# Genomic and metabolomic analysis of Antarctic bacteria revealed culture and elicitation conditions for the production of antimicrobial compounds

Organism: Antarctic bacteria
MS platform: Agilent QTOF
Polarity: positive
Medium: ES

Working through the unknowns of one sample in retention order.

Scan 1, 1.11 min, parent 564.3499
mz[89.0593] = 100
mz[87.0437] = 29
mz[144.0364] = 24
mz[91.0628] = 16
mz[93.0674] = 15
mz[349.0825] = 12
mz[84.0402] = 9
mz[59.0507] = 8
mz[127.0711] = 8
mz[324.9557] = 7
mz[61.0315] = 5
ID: Small ions: 89.0593 C4H9O2+, 87.0437 C4H7O2+.

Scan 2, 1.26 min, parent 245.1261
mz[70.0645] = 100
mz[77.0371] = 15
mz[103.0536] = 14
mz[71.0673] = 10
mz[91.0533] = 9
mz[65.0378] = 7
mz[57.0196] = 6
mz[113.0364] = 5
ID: Tentatively cyclo(L-Phe-D-Pro), O=C1NC(Cc2ccccc2)C(=O)N2CCCC12 or a related isomer (C14H16N2O2, [M+H]+). Confidence 0.70.
Candidates for C14H16N2O2 [M+H]+, with the chance of each: cyclo(L-Phe-D-Pro), O=C1NC(Cc2ccccc2)C(=O)N2CCCC12: 70%; none of these: 30%
Peak formulas, by exact mass: 65.0378 C5H5+ (loss of C9H12N2O2); 70.0645 C4H8N+ (loss of C10H9NO2); 77.0371 C6H5+ (loss of C8H12N2O2); 91.0533 C7H7+ (loss of C7H10N2O2); 103.0536 C8H7+ (loss of C6H10N2O2)

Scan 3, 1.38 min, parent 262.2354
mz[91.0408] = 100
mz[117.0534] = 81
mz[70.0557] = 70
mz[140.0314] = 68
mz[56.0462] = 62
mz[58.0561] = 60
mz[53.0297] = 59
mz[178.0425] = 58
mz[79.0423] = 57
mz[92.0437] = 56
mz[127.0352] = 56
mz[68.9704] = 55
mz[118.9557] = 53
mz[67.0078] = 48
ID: Ion formula probably C14H32NO3+. A better scan would help confirm this. Much of the strong signal is not assigned to this ion.

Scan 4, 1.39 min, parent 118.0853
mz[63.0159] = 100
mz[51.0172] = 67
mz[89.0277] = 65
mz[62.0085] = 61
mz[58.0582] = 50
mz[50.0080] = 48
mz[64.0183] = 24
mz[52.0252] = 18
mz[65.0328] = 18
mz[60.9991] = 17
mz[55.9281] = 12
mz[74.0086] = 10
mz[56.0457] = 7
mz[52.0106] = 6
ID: Composition C5H12NO2+; not identified further. Much of the strong signal is not assigned to this ion.

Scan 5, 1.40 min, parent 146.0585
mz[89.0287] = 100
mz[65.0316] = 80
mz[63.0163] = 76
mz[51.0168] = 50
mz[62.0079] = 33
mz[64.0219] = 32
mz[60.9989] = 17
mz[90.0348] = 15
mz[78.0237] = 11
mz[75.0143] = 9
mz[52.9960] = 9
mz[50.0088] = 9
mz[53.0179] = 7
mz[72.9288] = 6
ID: Composition C9H8NO+; not identified further. A better scan would help confirm this. Much of the strong signal is not assigned to this ion.

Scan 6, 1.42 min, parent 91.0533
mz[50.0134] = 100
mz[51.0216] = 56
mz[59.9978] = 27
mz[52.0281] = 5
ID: Ion formula probably C7H7+. A better scan would help confirm this. Confidence 0.81.
Peak formulas, by exact mass: 51.0216 C4H3+ (loss of C3H4)

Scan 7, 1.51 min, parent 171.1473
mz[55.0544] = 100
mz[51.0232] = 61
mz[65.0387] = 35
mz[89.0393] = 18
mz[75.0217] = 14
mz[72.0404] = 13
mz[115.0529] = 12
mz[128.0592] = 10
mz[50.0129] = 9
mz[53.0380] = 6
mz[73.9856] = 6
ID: C9H19N2O+; most likely C9H18N2O as [M+H]+. No structure assigned. Confidence 0.74.
Peak formulas, by exact mass: 51.0232 C4H3+ (loss of C5H16N2O); 53.0380 C4H5+ (loss of C5H14N2O); 55.0544 C4H7+ (loss of C5H12N2O); 65.0387 C5H5+ (loss of C4H14N2O); 89.0393 C7H5+ (loss of C2H14N2O)

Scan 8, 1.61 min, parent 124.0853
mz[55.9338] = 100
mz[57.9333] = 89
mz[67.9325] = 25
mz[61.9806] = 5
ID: Reads as inorganic or metal-containing ion. A better scan would help confirm this. Confidence 0.76.

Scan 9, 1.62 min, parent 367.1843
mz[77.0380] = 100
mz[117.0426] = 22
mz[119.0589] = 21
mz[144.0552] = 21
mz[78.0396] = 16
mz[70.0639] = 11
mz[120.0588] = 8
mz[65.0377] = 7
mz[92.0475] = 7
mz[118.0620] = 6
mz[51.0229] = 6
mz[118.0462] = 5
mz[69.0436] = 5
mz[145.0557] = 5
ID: Small ions: 70.0639 C4H8N+, 69.0436 C3H5N2+, 51.0229 C4H3+.

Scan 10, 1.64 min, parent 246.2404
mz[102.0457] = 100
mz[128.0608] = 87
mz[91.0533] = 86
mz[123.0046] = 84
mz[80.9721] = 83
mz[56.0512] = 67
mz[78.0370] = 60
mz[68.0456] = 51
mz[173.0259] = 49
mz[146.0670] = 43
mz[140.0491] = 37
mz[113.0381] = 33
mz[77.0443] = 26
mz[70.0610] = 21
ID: Composition C14H32NO2+; not identified further. A better scan would help confirm this. Much of the strong signal is not assigned to this ion.

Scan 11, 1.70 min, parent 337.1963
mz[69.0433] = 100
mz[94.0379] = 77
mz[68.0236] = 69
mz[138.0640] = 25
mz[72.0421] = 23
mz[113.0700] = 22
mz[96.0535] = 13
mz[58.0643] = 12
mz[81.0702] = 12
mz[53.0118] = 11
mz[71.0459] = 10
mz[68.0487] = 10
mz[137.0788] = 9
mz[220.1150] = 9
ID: [M+H]+ of C15H24N6O3, probably C1CN(c2nc(N3CCOCC3)nc(N3CCOCC3)n2)CCO1. Confidence 0.72.
Candidates for C15H24N6O3 [M+H]+, with the chance of each: C1CN(c2nc(N3CCOCC3)nc(N3CCOCC3)n2)CCO1: 72%; none of these: 28%
Peak formulas, by exact mass: 53.0118 C2HN2+; 58.0643 C3H8N+; 68.0487 C4H6N+; 69.0433 C3H5N2+; 81.0702 C6H9+; 113.0700 C5H9N2O+

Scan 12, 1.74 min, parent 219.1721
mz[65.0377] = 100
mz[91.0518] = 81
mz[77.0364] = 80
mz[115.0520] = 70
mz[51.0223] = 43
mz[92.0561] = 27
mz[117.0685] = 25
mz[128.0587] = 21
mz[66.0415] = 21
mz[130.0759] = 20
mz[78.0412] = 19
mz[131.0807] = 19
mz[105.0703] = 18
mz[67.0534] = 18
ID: Composition C15H23O+; not identified further. A better scan would help confirm this. Much of the strong signal is not assigned to this ion.

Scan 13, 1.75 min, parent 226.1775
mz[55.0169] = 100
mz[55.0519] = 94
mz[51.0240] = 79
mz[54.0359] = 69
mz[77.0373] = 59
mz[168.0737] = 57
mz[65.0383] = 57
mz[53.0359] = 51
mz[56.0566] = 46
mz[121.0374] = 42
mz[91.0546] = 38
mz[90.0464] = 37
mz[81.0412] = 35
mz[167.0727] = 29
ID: Small ions: 55.0169 C3H3O+.

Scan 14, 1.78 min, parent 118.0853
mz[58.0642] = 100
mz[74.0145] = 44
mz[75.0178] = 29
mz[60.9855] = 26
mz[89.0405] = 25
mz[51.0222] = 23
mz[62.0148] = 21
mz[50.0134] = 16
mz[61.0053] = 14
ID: Ion formula probably C5H12NO2+.

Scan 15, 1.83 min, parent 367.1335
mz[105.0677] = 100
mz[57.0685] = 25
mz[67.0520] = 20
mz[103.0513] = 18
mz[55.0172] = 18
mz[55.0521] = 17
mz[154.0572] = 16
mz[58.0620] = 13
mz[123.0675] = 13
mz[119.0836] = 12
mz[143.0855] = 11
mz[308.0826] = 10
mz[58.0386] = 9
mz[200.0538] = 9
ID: Small ions: 143.0855 C11H11+, 57.0685 C4H9+, 55.0172 C3H3O+.

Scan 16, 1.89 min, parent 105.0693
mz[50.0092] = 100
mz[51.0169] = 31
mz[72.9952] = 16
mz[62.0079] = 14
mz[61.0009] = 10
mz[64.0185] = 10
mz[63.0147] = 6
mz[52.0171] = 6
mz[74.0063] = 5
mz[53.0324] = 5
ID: Composition C8H9+; not identified further. Much of the strong signal is not assigned to this ion.

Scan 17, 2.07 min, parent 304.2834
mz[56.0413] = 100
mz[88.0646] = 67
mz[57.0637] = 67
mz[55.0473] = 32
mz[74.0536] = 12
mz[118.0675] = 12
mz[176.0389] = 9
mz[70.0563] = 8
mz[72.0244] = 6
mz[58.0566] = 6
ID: Ion formula probably C17H38NO3+. Another ion of the same compound would help confirm this. Much of the strong signal is not assigned to this ion.

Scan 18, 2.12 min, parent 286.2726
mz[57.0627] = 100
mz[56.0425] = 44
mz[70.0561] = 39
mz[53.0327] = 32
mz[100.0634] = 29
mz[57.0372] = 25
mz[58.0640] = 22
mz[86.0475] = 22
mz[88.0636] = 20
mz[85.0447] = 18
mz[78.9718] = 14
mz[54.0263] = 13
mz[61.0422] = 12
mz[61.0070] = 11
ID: Composition C17H36NO2+; not identified further. A better scan would help confirm this. Much of the strong signal is not assigned to this ion.

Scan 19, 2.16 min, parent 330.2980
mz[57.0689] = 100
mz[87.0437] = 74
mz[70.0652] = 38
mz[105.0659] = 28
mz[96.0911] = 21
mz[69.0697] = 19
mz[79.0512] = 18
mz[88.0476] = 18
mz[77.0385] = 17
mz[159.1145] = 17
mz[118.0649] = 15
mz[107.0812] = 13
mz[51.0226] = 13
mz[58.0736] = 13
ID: Ion formula probably C19H40NO3+. Confidence 0.76.
Peak formulas, by exact mass: 51.0226 C4H3+; 57.0689 C4H9+; 69.0697 C5H9+; 70.0652 C4H8N+; 77.0385 C6H5+; 87.0437 C4H7O2+

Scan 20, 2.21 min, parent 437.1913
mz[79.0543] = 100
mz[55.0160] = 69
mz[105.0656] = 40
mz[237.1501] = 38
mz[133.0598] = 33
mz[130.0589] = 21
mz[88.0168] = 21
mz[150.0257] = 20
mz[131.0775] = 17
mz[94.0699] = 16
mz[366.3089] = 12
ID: Ion formula probably C24H30NaO6+. A better scan would help confirm this. Confidence 0.85.
Candidates for C24H30O6 [M+Na]+, with the chance of each: Eplerenone, COC(=O)C1CC2=CC(=O)CCC2(C)C23OC2CC2(C)C(CCC24CCC(=O)O4)C13: 24%; none of these: 76%
Peak formulas, by exact mass: 55.0160 CH4NaO+; 79.0543 C6H7+; 237.1501 C14H21O3+

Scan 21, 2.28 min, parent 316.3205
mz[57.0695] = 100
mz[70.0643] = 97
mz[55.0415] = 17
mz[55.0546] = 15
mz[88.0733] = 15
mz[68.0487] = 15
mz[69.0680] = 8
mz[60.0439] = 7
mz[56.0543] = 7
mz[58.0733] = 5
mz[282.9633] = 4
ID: Tentatively 2-[2-hydroxyethyl(pentadecyl)amino]ethanol, CCCCCCCCCCCCCCCN(CCO)CCO or a related isomer (C19H41NO2, [M+H]+). Class: Organonitrogen compounds. Confidence 0.56.
Candidates for C19H41NO2 [M+H]+, with the chance of each: 2-[2-hydroxyethyl(pentadecyl)amino]ethanol, CCCCCCCCCCCCCCCN(CCO)CCO: 56%; none of these: 44%
Peak formulas, by exact mass: 55.0546 C4H7+; 57.0695 C4H9+; 60.0439 C2H6NO+; 68.0487 C4H6N+; 70.0643 C4H8N+

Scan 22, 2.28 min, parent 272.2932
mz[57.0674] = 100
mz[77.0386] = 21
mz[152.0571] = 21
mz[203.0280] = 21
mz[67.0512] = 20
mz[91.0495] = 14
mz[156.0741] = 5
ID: Ion formula probably C17H38NO+. A better scan would help confirm this. Much of the strong signal is not assigned to this ion.

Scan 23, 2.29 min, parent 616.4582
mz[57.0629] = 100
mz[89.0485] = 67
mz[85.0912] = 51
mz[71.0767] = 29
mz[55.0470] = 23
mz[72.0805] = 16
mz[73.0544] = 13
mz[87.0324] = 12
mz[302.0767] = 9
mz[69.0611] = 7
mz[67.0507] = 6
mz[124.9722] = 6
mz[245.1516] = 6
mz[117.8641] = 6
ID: Ion formula probably C30H66NO11+. A better scan would help confirm this. Much of the strong signal is not assigned to this ion.

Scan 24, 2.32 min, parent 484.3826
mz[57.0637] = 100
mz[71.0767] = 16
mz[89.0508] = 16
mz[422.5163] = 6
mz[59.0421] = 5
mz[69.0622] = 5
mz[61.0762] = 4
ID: Ion formula probably C24H54NO8+. A better scan would help confirm this. Much of the strong signal is not assigned to this ion.

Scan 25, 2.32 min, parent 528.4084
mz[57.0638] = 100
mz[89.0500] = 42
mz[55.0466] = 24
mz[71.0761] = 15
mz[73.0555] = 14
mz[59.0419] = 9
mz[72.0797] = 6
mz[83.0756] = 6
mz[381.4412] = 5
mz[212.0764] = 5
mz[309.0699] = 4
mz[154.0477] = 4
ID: Ion formula probably C26H58NO9+. A better scan would help confirm this. Much of the strong signal is not assigned to this ion.

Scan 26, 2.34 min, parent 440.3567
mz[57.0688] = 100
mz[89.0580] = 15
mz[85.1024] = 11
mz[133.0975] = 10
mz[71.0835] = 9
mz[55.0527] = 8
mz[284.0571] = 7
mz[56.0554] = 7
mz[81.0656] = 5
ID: C22H50NO7+; most likely C22H46O7 as [M+NH4]+. No structure assigned. Class: Organooxygen compounds. Confidence 0.83.
Candidates for C22H46O7 [M+NH4]+, with the chance of each: CCCCCCCCCCOCCOCCOCCOCCOCCOCCO: 50%; none of these: 50%
Peak formulas, by exact mass: 55.0527 C4H7+; 57.0688 C4H9+; 85.1024 C6H13+; 89.0580 C4H9O2+

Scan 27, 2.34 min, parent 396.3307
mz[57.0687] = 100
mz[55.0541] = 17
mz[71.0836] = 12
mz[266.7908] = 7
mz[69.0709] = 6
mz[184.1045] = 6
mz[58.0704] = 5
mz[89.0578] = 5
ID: Ion formula probably C20H46NO6+. Confidence 0.68.
Candidates for C20H42O6 [M+NH4]+, with the chance of each: 2-[2-[2-[2-(2-decoxyethoxy)ethoxy]ethoxy]ethoxy]ethanol, CCCCCCCCCCOCCOCCOCCOCCOCCO: 16%; CCCCC(CC)CCCOCCOCCOCCOCCOCCO: 6%; CCCCCCC(C)CCOCCOCCOCCOCCOCCO: 4%; none of these: 74%
Peak formulas, by exact mass: 55.0541 C4H7+; 57.0687 C4H9+; 69.0709 C5H9+; 89.0578 C4H9O2+

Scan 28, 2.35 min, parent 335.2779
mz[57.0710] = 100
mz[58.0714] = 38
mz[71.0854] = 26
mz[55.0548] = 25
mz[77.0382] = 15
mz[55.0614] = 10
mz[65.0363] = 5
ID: Ion formula probably C18H39O5+. Confidence 0.72.
Candidates for C18H38O5 [M+H]+, with the chance of each: 2-[2-[2-(2-decoxyethoxy)ethoxy]ethoxy]ethanol, CCCCCCCCCCOCCOCCOCCOCCO: 25%; 2-[2-[2-[2-(8-methylnonoxy)ethoxy]ethoxy]ethoxy]ethanol, CC(C)CCCCCCCOCCOCCOCCOCCO: 4%; 2-[2-[2-[2-(3-methylnonoxy)ethoxy]ethoxy]ethoxy]ethanol, CCCCCCC(C)CCOCCOCCOCCOCCO: 3%; none of these: 68%
Peak formulas, by exact mass: 55.0548 C4H7+; 57.0710 C4H9+; 71.0854 C5H11+; 77.0382 C6H5+

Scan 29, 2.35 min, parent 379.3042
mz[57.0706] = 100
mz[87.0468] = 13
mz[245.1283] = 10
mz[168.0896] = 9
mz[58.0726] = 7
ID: Ion formula probably C20H43O6+. Another ion of the same compound would help confirm this. Confidence 0.75.
Peak formulas, by exact mass: 57.0706 C4H9+
